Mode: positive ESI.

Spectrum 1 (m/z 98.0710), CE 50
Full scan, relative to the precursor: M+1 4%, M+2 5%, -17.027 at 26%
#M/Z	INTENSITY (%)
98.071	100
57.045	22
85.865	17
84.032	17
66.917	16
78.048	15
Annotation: The ion is C4H8N3+. This scan alone may not settle the call. RT 2.0 min.

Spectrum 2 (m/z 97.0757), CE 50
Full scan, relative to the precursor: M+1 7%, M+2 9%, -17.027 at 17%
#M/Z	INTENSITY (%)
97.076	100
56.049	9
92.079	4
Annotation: The ion is C5H9N2+. This scan alone may not settle the call. RT 2.0 min.
Peaks:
- 97.076 precursor
- 56.049 C3H6N+

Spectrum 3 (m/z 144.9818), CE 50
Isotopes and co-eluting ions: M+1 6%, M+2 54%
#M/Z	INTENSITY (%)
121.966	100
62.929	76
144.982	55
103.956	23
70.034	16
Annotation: Likely inorganic or metal-containing ion. RT 2.0 min.

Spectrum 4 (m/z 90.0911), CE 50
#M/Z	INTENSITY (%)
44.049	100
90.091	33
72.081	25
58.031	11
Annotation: Ion C4H12NO+, likely [M+H]+ of C4H11NO; structure open. The spectrum may be mixed. RT 2.0 min.
Chance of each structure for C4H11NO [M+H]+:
- 30% Dimethylethanolamine, CN(C)CCO
- 5% 2-(ethylamino)ethanol, CCNCCO
- 65% not listed
Peaks:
- 90.091 precursor
- 72.081 C4H10N+
- 44.049 C2H6N+

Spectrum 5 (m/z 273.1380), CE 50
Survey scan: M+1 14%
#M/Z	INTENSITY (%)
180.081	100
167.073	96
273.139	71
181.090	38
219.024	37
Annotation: The ion is C19H17N2+. This scan alone may not settle the call. RT 2.0 min.
Chance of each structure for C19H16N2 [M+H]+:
- 22% N,N'-diphenylbenzenecarboximidamide, c1ccc(N=C(Nc2ccccc2)c2ccccc2)cc1
- 4% N-(benzhydrylideneamino)aniline, c1ccc(NN=C(c2ccccc2)c2ccccc2)cc1
- 3% 1,3-diphenyl-2H-benzimidazole, c1ccc(N2CN(c3ccccc3)c3ccccc32)cc1
- 71% not listed
Peaks:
- 273.139 precursor
- 180.081 C13H10N+
- 167.073 C12H9N+•

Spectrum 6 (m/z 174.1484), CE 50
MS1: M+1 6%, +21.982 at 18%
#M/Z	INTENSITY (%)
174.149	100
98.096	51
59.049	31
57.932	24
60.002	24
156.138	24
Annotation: The ion is C9H20NO2+. RT 2.0 min.
Chance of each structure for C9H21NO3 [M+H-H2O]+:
- 30% Triisopropanolamine, CC(O)CN(CC(C)O)CC(C)O
- 70% not listed
Peaks:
- 174.149 precursor
- 156.138 C9H18NO+
- 98.096 C6H12N+
- 59.049 C3H7O+

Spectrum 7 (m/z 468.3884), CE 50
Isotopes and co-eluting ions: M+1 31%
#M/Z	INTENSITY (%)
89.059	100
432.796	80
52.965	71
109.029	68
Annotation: Ion formula probably C24H54NO7+. This scan alone may not settle the call. RT 2.0 min.
Chance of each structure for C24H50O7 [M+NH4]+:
- 17% Hexaethylene glycol monododecyl ether, CCCCCCCCCCCCOCCOCCOCCOCCOCCOCCO
- 83% not listed
Peaks:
- 109.029 C6H5O2+

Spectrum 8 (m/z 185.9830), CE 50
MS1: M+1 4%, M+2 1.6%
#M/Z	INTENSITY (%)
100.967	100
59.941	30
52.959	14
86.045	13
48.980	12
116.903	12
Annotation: Likely inorganic or metal-containing ion. RT 2.1 min.

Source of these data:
MS platform: Thermo Orbitrap Exploris 240
This injection: run type: blank
Project: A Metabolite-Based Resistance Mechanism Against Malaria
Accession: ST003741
